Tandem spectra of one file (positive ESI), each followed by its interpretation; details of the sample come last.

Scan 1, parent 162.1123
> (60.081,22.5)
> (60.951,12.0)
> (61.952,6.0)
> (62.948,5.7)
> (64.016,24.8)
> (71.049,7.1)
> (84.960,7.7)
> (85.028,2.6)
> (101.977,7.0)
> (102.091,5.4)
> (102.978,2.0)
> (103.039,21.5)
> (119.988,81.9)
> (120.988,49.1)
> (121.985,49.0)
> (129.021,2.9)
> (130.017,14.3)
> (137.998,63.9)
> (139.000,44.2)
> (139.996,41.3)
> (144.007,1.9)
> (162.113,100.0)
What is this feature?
Composition C7H16NO3+; not identified further. Much of the strong signal is not assigned to this ion. Observed at 0.3 min.

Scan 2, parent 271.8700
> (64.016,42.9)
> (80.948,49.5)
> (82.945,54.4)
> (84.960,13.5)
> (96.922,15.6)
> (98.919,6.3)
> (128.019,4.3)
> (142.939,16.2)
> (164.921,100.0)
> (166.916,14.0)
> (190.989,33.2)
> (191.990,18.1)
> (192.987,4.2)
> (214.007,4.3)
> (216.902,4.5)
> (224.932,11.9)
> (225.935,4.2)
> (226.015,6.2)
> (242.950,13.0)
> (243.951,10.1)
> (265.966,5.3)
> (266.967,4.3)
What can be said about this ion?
Likely inorganic or metal-containing ion. Observed at 0.3 min.

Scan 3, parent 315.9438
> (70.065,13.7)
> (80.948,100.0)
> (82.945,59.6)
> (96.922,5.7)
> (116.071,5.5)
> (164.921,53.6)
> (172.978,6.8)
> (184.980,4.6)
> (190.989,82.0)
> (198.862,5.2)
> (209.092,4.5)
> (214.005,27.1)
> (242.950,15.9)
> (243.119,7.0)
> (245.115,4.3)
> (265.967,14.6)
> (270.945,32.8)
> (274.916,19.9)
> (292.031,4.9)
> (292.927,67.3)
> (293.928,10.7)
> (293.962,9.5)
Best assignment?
Likely inorganic or metal-containing ion. Observed at 0.4 min.

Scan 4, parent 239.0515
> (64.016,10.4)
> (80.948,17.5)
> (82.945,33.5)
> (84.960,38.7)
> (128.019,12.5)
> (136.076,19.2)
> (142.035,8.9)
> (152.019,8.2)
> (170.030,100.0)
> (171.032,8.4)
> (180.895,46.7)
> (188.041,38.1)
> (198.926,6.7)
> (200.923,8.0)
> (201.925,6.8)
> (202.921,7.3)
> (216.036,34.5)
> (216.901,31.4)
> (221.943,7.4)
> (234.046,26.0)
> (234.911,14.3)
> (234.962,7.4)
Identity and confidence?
Unassigned. Observed at 0.4 min.

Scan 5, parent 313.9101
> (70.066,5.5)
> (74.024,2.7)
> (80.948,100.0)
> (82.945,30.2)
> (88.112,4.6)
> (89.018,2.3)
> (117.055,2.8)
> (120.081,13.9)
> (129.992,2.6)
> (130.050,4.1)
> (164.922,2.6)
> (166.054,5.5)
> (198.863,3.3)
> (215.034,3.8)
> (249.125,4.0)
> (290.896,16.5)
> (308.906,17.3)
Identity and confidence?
Likely inorganic or metal-containing ion. Observed at 0.5 min.

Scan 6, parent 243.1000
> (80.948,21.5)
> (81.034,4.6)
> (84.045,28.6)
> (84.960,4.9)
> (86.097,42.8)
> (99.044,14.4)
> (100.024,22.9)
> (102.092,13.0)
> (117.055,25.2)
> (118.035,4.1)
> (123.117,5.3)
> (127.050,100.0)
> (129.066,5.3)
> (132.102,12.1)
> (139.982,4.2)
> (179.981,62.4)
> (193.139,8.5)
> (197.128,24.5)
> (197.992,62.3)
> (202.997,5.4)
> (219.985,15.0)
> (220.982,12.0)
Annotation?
Small ions: 123.117 C9H15+, 117.055 C5H9O3+, 86.097 C5H12N+, 84.045 C4H6NO+. Commonly read as 86.097 (leucine or isoleucine immonium), 84.045 (glutamate or glutamine fragment), though other structures fit. Observed at 0.5 min.

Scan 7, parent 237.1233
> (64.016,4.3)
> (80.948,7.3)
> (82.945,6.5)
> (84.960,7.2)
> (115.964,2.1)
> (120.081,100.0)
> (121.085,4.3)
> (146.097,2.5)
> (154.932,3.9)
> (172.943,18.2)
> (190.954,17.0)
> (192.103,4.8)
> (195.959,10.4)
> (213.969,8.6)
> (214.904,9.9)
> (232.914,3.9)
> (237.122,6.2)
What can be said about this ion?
C12H17N2O3+; most likely C12H16N2O3 as [M+H]+. No structure assigned. Observed at 0.5 min.
Annotated peaks: 120.081 C8H10N+; 192.103 C11H14NO2+; 237.122 precursor

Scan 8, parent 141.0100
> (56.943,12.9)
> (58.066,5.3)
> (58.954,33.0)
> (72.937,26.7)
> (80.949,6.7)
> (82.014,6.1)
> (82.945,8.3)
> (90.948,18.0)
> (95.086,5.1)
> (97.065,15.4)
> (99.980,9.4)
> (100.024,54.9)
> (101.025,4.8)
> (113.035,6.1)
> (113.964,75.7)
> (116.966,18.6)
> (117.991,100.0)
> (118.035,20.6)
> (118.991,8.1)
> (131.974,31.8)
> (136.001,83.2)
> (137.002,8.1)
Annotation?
No confident match or formula. Observed at 0.7 min.

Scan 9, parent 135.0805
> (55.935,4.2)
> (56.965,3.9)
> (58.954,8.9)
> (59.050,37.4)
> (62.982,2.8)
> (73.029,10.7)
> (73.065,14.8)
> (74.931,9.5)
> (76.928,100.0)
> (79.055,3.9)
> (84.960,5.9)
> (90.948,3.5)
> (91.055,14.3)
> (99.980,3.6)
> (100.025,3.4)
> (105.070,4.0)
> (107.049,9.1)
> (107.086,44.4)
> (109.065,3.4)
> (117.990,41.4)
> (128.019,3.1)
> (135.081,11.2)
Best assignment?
Best ion formula, uncertain: C9H11O+. May be an in-source fragment. Much of the strong signal is not assigned to this ion. Observed at 0.7 min.

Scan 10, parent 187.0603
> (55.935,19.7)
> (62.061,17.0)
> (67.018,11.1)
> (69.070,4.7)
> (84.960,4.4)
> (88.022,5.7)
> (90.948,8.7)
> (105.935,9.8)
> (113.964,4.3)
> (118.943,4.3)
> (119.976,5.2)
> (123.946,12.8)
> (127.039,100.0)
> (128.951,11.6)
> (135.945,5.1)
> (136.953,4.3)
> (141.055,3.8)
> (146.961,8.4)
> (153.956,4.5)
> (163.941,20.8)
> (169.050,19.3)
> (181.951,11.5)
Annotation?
C8H11O5+; most likely C8H10O5 as [M+H]+. No structure assigned. Observed at 0.7 min.
Annotated peaks: 67.018 C4H3O+; 69.070 C5H9+; 127.039 C6H7O3+; 169.050 C8H9O4+

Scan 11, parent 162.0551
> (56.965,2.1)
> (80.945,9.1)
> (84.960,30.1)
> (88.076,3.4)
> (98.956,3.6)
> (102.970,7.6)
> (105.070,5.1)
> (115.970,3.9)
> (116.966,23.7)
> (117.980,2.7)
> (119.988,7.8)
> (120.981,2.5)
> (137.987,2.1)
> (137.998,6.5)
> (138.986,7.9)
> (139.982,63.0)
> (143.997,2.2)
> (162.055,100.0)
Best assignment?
Likely magnesium adduct ion: MgC3H12N3OS+. Observed at 0.7 min.

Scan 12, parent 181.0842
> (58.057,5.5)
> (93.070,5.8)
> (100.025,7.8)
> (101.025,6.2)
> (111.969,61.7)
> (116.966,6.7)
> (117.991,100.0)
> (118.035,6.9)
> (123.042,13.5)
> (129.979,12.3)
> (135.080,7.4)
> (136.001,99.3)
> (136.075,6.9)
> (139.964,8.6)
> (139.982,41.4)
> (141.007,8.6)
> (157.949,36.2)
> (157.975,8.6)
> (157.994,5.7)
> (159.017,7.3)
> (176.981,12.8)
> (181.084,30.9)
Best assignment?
Best ion formula, uncertain: C8H14NaO3+. The call may need more than this one scan. Much of the strong signal is not assigned to this ion. Observed at 0.7 min.

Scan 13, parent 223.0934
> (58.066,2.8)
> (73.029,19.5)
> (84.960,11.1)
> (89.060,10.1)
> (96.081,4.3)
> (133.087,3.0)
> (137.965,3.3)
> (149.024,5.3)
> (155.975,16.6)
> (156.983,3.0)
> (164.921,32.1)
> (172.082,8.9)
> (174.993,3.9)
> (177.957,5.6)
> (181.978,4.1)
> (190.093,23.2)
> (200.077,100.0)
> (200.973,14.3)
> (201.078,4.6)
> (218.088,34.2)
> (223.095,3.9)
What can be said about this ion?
Best ion formula, uncertain: C10H16NaO4+. Another ion of the same compound would help confirm this. Much of the strong signal is not assigned to this ion. Observed at 1.0 min.

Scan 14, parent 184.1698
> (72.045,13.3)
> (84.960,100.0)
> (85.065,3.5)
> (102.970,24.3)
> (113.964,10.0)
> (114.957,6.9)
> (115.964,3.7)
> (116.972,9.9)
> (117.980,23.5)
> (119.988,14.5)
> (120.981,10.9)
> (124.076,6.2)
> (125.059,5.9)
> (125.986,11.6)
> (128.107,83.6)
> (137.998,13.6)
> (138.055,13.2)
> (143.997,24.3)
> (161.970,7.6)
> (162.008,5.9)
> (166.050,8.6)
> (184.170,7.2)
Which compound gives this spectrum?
Best ion formula, uncertain: C11H22NO+. Much of the strong signal is not assigned to this ion. Observed at 1.2 min.

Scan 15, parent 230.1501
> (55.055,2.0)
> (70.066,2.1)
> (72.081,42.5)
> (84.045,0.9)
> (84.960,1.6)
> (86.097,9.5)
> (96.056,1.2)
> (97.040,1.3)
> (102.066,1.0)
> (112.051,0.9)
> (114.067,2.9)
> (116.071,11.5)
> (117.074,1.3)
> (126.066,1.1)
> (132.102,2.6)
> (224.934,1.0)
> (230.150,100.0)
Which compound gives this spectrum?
Best ion formula, uncertain: C10H20N3O3+. Likely class: Carboxylic acids and derivatives. Observed at 1.2 min.
Annotated peaks: 55.055 C4H7+; 70.066 C4H8N+; 72.081 C4H10N+; 86.097 C5H12N+; 114.067 C4H8N3O+; 116.071 C5H10NO2+; 132.102 C6H14NO2+; 230.150 precursor

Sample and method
Source given for the study: environmental samples
MS platform: Q Exactive
Preparation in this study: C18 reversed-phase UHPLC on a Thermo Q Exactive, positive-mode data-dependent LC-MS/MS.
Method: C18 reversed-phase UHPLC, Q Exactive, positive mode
Study: EMP 500 Metabolomics
Tags: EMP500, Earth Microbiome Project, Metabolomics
